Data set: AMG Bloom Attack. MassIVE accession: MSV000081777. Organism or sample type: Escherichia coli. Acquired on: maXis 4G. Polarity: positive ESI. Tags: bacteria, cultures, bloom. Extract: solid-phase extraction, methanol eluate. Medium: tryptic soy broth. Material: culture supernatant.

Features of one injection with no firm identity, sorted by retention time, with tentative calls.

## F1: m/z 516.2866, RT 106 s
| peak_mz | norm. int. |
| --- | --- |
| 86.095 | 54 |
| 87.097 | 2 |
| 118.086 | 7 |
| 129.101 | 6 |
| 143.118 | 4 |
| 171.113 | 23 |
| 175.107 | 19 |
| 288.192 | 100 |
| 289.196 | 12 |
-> Low-mass fragments fit 118.086 C5H12NO2+, 86.095 C5H12N+. Often a marker: 86.095 (leucine or isoleucine immonium); isomers are possible. Formula: undetermined. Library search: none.

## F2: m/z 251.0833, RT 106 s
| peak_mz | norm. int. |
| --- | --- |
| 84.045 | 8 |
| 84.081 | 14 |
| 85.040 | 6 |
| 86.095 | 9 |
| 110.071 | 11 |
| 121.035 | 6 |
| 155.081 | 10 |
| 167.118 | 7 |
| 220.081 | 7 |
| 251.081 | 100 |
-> Ion C10H16N2NaO2S+, likely [M+Na]+ of C10H16N2O2S; structure open. This ion alone may not settle the call. Confidence 0.89.
Peak formulas, by exact mass: m/z 251.081 precursor; m/z 167.118 C9H15N2O+; m/z 155.081 C7H11N2O2+; m/z 121.035 C4H6N2NaO+; m/z 86.095 C5H12N+; m/z 85.040 C3H5N2O+; m/z 84.081 C5H10N+; m/z 84.045 C4H6NO+

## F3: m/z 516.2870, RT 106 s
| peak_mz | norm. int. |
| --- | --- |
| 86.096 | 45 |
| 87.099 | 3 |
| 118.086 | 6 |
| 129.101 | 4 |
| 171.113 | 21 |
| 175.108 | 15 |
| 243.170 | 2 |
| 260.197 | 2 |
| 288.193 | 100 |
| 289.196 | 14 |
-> Low-mass fragments fit 118.086 C5H12NO2+, 86.096 C5H12N+. Often a marker: 86.096 (leucine or isoleucine immonium); isomers are possible. Formula: undetermined. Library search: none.

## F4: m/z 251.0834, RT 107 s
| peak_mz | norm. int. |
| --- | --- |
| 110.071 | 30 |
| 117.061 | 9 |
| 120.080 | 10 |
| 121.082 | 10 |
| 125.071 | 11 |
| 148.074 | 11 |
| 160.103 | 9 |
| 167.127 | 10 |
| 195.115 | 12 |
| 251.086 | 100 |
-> Formula: undetermined. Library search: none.

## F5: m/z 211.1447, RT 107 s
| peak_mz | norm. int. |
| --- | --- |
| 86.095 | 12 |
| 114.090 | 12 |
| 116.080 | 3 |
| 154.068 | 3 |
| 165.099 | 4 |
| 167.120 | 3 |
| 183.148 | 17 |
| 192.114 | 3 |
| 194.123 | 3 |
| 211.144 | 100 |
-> Tentatively Cyclo(proline-leucine), CC(C)CC1NC(=O)C2CCCN2C1=O or a related isomer (C11H18N2O2, [M+H]+). Likely class: Carboxylic acids and derivatives. Confidence 0.56.
Candidates for C11H18N2O2 [M+H]+, with the chance of each: Cyclo(proline-leucine), CC(C)CC1NC(=O)C2CCCN2C1=O: 0.56; none of these: 0.44
Peak formulas, by exact mass: m/z 211.144 precursor; m/z 183.148 C10H19N2O+; m/z 114.090 C6H12NO+; m/z 86.095 C5H12N+

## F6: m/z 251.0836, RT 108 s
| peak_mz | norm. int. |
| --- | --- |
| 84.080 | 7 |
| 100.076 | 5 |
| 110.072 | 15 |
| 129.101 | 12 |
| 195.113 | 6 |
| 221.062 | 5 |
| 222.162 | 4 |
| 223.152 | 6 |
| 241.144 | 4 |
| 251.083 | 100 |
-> Ion C10H16N2NaO2S+, likely [M+Na]+ of C10H16N2O2S; structure open. This ion alone may not settle the call. Confidence 0.76.
Peak formulas, by exact mass: m/z 251.083 precursor; m/z 195.113 C10H15N2O2+; m/z 129.101 C6H13N2O+; m/z 100.076 C5H10NO+; m/z 84.080 C5H10N+

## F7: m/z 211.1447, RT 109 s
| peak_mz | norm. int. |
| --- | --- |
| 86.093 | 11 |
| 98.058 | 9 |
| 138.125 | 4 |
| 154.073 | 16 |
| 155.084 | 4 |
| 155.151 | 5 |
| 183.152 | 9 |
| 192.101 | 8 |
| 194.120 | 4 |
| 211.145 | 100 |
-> Tentatively Cyclo(proline-leucine), CC(C)CC1NC(=O)C2CCCN2C1=O or a related isomer (C11H18N2O2, [M+H]+).

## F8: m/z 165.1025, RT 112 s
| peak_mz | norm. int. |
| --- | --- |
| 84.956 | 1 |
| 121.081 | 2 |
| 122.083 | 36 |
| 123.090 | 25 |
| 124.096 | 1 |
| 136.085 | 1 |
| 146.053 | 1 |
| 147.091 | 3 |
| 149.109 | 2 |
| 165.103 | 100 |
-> Ion C9H13N2O+, likely [M+H]+ of C9H12N2O; structure open. Likely class: Diazines. A better scan would help confirm this. Confidence 0.88.
Peak formulas, by exact mass: m/z 165.103 precursor; m/z 147.091 C9H11N2+; m/z 123.090 C7H11N2+

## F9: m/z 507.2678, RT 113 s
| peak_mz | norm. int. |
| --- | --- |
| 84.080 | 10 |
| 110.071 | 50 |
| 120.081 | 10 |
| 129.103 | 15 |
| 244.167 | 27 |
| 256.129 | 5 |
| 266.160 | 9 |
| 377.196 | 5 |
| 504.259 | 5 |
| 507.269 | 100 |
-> Low-mass fragments fit 120.081 C8H10N+, 84.080 C5H10N+. Often a marker: 120.081 (phenylalanine immonium), 84.080 (lysine or pipecolate immonium); isomers are possible. Formula: undetermined. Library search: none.

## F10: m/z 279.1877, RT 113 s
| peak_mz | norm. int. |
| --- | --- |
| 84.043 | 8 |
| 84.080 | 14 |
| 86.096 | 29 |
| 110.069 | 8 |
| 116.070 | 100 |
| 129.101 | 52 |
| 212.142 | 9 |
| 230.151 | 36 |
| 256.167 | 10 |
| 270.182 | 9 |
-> Low-mass fragments fit 86.096 C5H12N+, 84.080 C5H10N+. Often a marker: 86.096 (leucine or isoleucine immonium); isomers are possible. Formula: undetermined. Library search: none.

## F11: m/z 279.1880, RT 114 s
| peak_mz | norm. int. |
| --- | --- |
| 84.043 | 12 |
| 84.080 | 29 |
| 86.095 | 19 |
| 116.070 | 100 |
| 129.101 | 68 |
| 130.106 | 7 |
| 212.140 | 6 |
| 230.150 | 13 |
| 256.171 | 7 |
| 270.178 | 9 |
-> Low-mass fragments fit 86.095 C5H12N+, 84.080 C5H10N+. Often a marker: 86.095 (leucine or isoleucine immonium), 84.080 (lysine or pipecolate immonium); isomers are possible. Formula: undetermined. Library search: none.

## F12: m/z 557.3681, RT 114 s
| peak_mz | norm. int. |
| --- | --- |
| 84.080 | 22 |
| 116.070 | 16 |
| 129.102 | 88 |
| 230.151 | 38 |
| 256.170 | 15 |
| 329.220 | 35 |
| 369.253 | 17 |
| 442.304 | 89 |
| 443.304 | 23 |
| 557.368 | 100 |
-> Tentatively CCC(C)C(NC(=O)C(NC(=O)C(CCCCN)NC(=O)C(N)C(C)O)C(C)C)C(=O)N1CCCC1C(=O)O or a related isomer (C26H48N6O7, [M+H]+). Confidence 0.51.
Candidates for C26H48N6O7 [M+H]+, with the chance of each: CCC(C)C(NC(=O)C(NC(=O)C(CCCCN)NC(=O)C(N)C(C)O)C(C)C)C(=O)N1CCCC1C(=O)O: 0.16; none of these: 0.84
Peak formulas, by exact mass: m/z 557.368 precursor; m/z 443.304 C25H39N4O3+; m/z 369.253 C23H33N2O2+; m/z 329.220 C15H29N4O4+; m/z 256.170 C17H22NO+; m/z 129.102 C6H13N2O+; m/z 116.070 C5H10NO2+; m/z 84.080 C5H10N+

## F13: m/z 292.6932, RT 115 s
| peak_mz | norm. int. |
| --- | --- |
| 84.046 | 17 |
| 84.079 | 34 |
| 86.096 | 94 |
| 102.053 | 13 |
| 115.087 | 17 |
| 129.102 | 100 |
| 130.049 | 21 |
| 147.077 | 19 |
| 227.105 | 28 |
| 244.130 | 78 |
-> Low-mass fragments fit 86.096 C5H12N+, 84.079 C5H10N+, 84.046 C4H6NO+. Often a marker: 86.096 (leucine or isoleucine immonium), 84.079 (lysine or pipecolate immonium), 84.046 (glutamate or glutamine fragment); isomers are possible. Formula: undetermined. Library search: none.

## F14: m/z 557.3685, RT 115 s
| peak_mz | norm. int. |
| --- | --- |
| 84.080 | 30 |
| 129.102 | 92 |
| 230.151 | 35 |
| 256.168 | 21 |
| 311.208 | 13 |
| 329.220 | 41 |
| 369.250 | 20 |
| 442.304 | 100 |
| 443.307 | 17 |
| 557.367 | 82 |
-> Tentatively CCC(C)C(NC(=O)C(NC(=O)C(CCCCN)NC(=O)C(N)C(C)O)C(C)C)C(=O)N1CCCC1C(=O)O or a related isomer (C26H48N6O7, [M+H]+). Confidence 0.52.
Candidates for C26H48N6O7 [M+H]+, with the chance of each: CCC(C)C(NC(=O)C(NC(=O)C(CCCCN)NC(=O)C(N)C(C)O)C(C)C)C(=O)N1CCCC1C(=O)O: 0.16; none of these: 0.84
Peak formulas, by exact mass: m/z 557.367 precursor; m/z 329.220 C15H29N4O4+; m/z 256.168 C17H22NO+; m/z 129.102 C6H13N2O+; m/z 84.080 C5H10N+

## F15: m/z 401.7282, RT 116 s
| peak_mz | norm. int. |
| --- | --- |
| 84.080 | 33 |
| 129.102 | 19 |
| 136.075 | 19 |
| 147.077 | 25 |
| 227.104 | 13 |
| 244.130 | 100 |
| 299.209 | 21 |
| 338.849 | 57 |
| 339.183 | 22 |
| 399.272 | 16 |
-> Low-mass fragments fit 84.080 C5H10N+. Often a marker: 84.080 (lysine or pipecolate immonium); isomers are possible. Formula: undetermined. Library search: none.

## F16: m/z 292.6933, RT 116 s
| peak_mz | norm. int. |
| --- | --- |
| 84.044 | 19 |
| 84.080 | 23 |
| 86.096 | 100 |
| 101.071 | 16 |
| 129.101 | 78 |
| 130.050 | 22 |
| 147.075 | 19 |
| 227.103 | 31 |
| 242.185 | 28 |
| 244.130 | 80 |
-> Low-mass fragments fit 86.096 C5H12N+, 84.080 C5H10N+. Often a marker: 86.096 (leucine or isoleucine immonium), 84.080 (lysine or pipecolate immonium); isomers are possible. Formula: undetermined. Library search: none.

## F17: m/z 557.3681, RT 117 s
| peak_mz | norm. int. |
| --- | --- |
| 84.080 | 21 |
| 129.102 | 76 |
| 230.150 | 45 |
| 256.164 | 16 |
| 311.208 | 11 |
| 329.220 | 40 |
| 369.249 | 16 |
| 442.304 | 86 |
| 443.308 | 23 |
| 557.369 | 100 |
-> Tentatively CCC(C)C(NC(=O)C(NC(=O)C(CCCCN)NC(=O)C(N)C(C)O)C(C)C)C(=O)N1CCCC1C(=O)O or a related isomer (C26H48N6O7, [M+H]+). Confidence 0.52.
Candidates for C26H48N6O7 [M+H]+, with the chance of each: CCC(C)C(NC(=O)C(NC(=O)C(CCCCN)NC(=O)C(N)C(C)O)C(C)C)C(=O)N1CCCC1C(=O)O: 0.16; none of these: 0.84
Peak formulas, by exact mass: m/z 557.369 precursor; m/z 329.220 C15H29N4O4+; m/z 256.164 C12H22N3O3+; m/z 230.150 C10H20N3O3+; m/z 129.102 C6H13N2O+; m/z 84.080 C5H10N+

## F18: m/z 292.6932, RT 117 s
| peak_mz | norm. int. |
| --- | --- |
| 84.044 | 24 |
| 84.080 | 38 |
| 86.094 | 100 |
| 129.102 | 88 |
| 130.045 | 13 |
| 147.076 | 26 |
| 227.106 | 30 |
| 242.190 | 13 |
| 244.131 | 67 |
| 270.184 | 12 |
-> Low-mass fragments fit 84.080 C5H10N+. Often a marker: 84.080 (lysine or pipecolate immonium); isomers are possible. Formula: undetermined. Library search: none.

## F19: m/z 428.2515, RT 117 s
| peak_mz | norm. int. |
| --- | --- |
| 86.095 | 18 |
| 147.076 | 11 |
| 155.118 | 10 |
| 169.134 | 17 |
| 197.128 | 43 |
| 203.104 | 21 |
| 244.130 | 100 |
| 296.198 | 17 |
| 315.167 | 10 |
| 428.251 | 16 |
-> Ion C19H34N5O6+, likely [M+H]+ of C19H33N5O6; structure open. Confidence 0.81.
Peak formulas, by exact mass: m/z 428.251 precursor; m/z 296.198 C15H26N3O3+; m/z 203.104 C8H15N2O4+; m/z 197.128 C10H17N2O2+; m/z 169.134 C9H17N2O+; m/z 155.118 C8H15N2O+; m/z 147.076 C5H11N2O3+; m/z 86.095 C5H12N+

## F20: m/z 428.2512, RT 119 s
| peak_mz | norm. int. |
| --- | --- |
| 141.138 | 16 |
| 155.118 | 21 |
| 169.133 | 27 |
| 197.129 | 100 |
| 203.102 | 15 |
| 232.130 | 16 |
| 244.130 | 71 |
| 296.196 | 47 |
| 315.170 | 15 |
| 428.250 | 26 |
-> Ion C19H34N5O6+, likely [M+H]+ of C19H33N5O6; structure open. Confidence 0.79.
Peak formulas, by exact mass: m/z 428.250 precursor; m/z 315.170 C18H23N2O3+; m/z 296.196 C15H26N3O3+; m/z 232.130 C9H18N3O4+; m/z 203.102 C8H15N2O4+; m/z 197.129 C10H17N2O2+; m/z 169.133 C9H17N2O+; m/z 155.118 C8H15N2O+; m/z 141.138 C8H17N2+

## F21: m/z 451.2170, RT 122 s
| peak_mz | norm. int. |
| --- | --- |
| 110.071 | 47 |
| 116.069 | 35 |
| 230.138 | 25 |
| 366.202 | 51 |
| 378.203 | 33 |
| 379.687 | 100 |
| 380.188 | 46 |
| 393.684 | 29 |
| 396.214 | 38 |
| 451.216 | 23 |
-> Low-mass fragments fit 116.069 C5H10NO2+. Formula: undetermined. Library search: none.

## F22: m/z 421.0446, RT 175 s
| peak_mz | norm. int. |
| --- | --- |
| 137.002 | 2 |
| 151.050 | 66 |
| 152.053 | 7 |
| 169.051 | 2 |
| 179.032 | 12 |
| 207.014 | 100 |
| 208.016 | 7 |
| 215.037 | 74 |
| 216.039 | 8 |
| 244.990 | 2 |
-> Tentative formulas, best first: C16H13N4O8S+ 0.11. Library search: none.

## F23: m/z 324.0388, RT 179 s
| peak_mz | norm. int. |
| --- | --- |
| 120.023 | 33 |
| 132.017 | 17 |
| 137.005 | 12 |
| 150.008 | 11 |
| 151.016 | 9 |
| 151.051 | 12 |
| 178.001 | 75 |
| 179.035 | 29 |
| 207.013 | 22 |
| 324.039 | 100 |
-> Formula: undetermined. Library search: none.

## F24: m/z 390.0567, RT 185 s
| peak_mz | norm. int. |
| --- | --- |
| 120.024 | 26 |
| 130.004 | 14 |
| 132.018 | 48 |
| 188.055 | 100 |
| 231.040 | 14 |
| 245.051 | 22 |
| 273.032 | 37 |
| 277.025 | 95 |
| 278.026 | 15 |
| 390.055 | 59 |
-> Tentative formulas, best first: C17H16N3O4S2+ 0.32. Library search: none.

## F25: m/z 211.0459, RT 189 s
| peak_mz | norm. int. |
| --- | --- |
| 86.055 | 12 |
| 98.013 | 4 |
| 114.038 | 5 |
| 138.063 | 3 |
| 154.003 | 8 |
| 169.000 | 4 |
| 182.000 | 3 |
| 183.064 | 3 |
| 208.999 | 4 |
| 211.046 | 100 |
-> Formula: undetermined. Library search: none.

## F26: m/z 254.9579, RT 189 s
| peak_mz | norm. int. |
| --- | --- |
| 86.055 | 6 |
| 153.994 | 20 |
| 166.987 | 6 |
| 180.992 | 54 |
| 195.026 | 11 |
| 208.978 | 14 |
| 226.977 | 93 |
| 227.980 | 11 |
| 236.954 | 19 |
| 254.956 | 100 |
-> Reads as inorganic or metal-containing ion. Confidence 0.80.

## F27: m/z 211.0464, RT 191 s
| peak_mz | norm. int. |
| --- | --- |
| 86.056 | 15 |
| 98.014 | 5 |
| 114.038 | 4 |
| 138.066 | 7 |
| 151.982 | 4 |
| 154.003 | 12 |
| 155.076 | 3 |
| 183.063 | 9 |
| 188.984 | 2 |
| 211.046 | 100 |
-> Formula: undetermined. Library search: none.

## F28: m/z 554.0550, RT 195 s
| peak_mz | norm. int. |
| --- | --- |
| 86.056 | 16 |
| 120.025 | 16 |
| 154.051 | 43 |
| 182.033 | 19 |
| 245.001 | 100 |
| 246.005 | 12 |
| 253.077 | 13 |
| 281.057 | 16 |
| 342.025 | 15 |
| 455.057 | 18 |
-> Tentative formulas, best first: C15H23N3NaO14P2+ 0.12. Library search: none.

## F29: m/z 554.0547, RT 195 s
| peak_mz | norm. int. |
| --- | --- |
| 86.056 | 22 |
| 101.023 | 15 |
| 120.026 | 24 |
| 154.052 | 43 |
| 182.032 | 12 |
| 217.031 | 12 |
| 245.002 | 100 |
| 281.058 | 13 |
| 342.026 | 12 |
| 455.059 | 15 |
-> Tentative formulas, best first: C15H23N3NaO14P2+ 0.10. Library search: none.

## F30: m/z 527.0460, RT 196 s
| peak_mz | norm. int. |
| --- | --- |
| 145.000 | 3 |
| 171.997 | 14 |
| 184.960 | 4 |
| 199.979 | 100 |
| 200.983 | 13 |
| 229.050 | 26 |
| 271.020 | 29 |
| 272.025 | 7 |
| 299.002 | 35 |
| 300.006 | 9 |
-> Tentative formulas, best first: C16H21N2O14P2+ 0.09. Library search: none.

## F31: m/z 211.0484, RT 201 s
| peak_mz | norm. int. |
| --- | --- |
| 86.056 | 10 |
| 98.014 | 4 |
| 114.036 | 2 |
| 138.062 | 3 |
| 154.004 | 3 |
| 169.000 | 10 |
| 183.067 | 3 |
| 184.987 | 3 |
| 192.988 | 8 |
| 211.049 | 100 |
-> Precursor loses C3H6 to 169.000. Formula: undetermined. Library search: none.

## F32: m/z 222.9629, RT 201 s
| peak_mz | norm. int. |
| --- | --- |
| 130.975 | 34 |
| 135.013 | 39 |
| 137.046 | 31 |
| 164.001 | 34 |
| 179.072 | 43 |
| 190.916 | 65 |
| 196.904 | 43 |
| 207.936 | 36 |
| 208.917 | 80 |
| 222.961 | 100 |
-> Reads as inorganic or metal-containing ion. A better scan would help confirm this. Confidence 0.78.

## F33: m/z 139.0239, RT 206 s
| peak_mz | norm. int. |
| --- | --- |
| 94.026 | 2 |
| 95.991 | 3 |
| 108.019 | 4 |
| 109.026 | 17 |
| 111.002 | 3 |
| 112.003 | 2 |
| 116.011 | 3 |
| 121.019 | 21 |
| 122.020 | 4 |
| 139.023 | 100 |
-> Tentative composition C4H3N4O2+. A better scan would help confirm this.

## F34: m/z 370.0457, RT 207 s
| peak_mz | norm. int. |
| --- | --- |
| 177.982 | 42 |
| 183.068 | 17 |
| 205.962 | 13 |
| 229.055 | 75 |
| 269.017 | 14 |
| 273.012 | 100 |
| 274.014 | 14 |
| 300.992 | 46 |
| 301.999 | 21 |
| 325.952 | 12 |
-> Formula: undetermined. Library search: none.
